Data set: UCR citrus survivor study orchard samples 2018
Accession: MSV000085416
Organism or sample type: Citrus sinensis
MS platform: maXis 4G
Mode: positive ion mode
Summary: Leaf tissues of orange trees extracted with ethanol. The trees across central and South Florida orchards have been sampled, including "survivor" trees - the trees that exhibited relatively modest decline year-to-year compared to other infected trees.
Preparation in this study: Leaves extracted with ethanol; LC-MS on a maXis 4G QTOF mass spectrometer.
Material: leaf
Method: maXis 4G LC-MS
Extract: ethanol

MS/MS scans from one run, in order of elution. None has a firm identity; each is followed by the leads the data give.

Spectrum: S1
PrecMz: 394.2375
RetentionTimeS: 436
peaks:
  81.070: 2
  105.069: 5  # C8H9+
  119.085: 9  # C9H11+
  121.028: 23  # C7H5O2+
  133.100: 4
  161.132: 100  # C12H17+
  162.136: 10
  189.090: 2
  376.230: 2
  394.238: 58  # precursor
Result: Ion formula probably C25H32NO3+.

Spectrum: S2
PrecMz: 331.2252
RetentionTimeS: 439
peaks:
  81.031: 87  # C3H6NaO+
  81.070: 12  # C6H9+
  107.085: 14  # C8H11+
  111.041: 64  # C4H8NaO2+
  119.086: 12  # C9H11+
  163.147: 12
  243.173: 100
  244.177: 14
  261.183: 15
  331.225: 33  # precursor
Result: Likely formula C19H32O3 ([M+Na]+, ion C19H32NaO3+). Likely class: Prenol lipids.
Possible structures for C19H32O3 [M+Na]+ (probability): CC1=CC2C(CC1OC(=O)C(C)C)C(C)CCC2C(C)(C)O (0.23); none of these (0.77)

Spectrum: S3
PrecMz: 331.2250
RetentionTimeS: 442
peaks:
  81.031: 80  # C3H6NaO+
  107.085: 11  # C8H11+
  111.042: 69  # C4H8NaO2+
  147.117: 7  # C11H15+
  163.149: 12
  203.180: 8  # C15H23+
  243.172: 100  # C15H24NaO+ (loss of C4H8O2)
  244.174: 15
  261.184: 7  # C17H25O2+ (loss of C2H7NaO)
  331.225: 37  # precursor
Result: Likely formula C19H32O3 ([M+Na]+, ion C19H32NaO3+). Likely class: Prenol lipids.
Possible structures for C19H32O3 [M+Na]+ (probability): CC1=CC2C(CC1OC(=O)C(C)C)C(C)CCC2C(C)(C)O (0.23); none of these (0.77)

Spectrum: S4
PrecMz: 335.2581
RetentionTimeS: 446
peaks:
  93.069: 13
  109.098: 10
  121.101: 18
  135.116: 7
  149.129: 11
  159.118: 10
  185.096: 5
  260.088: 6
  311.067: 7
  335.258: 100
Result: Ion formula C21H35O3+; adduct and structure open.

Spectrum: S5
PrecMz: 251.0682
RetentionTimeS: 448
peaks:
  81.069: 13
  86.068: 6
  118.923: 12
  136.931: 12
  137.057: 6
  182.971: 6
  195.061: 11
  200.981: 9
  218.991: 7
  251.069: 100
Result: Tentatively oxybenzone, COc1ccc(C(=O)c2ccccc2)c(O)c1 (C14H12O3, [M+Na]+).

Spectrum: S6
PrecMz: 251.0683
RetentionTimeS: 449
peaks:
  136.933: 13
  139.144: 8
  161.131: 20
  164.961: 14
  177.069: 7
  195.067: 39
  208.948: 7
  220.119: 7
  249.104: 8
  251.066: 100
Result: Ion formula C14H12NaO3+; adduct and structure open. Another ion of the same compound would help confirm this.

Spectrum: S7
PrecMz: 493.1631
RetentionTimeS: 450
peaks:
  105.032: 5  # C5H6NaO+
  249.114: 5  # C14H17O4+
  251.066: 5  # C14H12NaO3+
  265.085: 44  # C17H13O3+
  266.086: 8
  267.101: 10  # C17H15O3+
  274.073: 5
  395.114: 6
  468.143: 7
  493.164: 100  # precursor
Result: Likely formula C29H26O6 ([M+Na]+, ion C29H26NaO6+). This scan alone may not settle the call.

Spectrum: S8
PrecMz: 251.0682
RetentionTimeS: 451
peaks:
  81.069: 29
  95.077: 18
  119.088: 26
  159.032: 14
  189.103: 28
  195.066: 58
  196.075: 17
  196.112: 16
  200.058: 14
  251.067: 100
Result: Ion formula C14H12NaO3+; adduct and structure open. Another ion of the same compound would help confirm this. Some main peaks are unassigned, so the spectrum may be mixed.

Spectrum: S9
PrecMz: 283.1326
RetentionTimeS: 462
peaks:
  131.048: 32  # C9H7O+
  132.052: 3
  189.055: 100  # C11H9O3+ (loss of C7H10)
  190.059: 10
  203.070: 12  # C12H11O3+ (loss of C6H8)
  225.092: 4  # C15H13O2+ (loss of C3H6O)
  262.075: 15
  271.081: 23
  280.085: 8
  283.134: 37  # precursor
Result: Ion formula probably C18H19O3+.

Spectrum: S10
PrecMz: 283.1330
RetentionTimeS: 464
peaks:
  131.049: 31  # C9H7O+
  159.043: 6
  177.053: 3
  189.055: 100  # C11H9O3+ (loss of C7H10)
  190.059: 15
  203.071: 8  # C12H11O3+ (loss of C6H8)
  262.077: 8
  271.082: 22
  280.086: 4
  283.134: 40  # precursor
Result: Ion formula probably C18H19O3+.

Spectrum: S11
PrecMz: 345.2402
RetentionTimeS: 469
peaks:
  81.031: 60  # C3H6NaO+
  81.070: 8  # C6H9+
  107.086: 7  # C8H11+
  125.057: 73  # C5H10NaO2+
  143.069: 6  # C5H12NaO3+
  163.148: 7  # C12H19+
  243.173: 100
  244.176: 15
  261.185: 7  # C17H25O2+ (loss of C3H9NaO)
  345.241: 32  # precursor
Result: Likely formula C20H34O3 ([M+Na]+, ion C20H34NaO3+).
Possible structures for C20H34O3 [M+Na]+ (probability): CC(C)CC(=O)OC1CC2(C)OC(C)(C)C1CC1C(C)CCC12 (0.11); CC1=CCC2(C)CCC(O)(C(C)C)C2C(OC(=O)CC(C)C)C1 (0.05); CCC(C)C(=O)OC(C)(C)C12CC3CC(C1)C(C(C)(C)O)(C3)C2 (0.04); none of these (0.80)

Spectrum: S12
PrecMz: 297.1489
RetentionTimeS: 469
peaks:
  81.070: 16  # C6H9+
  157.100: 12
  175.040: 21
  189.055: 21  # C11H9O3+
  223.076: 29  # C15H11O2+ (loss of C4H10O)
  229.089: 12
  241.087: 97  # C15H13O3+ (loss of C4H8)
  242.088: 20
  279.228: 14
  297.150: 100  # precursor
Result: Ion formula C19H21O3+; adduct and structure open. This scan alone may not settle the call.

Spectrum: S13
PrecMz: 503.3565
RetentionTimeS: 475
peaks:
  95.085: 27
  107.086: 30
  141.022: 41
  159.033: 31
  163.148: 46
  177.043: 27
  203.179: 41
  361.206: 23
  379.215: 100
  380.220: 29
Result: Small ions: 163.148 C12H19+, 107.086 C8H11+, 95.085 C7H11+.

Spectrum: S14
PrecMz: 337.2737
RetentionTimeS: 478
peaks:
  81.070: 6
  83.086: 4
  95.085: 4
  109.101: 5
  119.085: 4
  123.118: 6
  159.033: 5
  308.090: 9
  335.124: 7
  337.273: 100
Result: Ion formula C21H37O3+; adduct and structure open.

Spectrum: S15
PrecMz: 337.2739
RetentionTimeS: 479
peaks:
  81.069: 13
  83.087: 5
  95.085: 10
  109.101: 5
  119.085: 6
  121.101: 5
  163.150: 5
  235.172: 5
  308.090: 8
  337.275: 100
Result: Ion formula C21H37O3+; adduct and structure open.
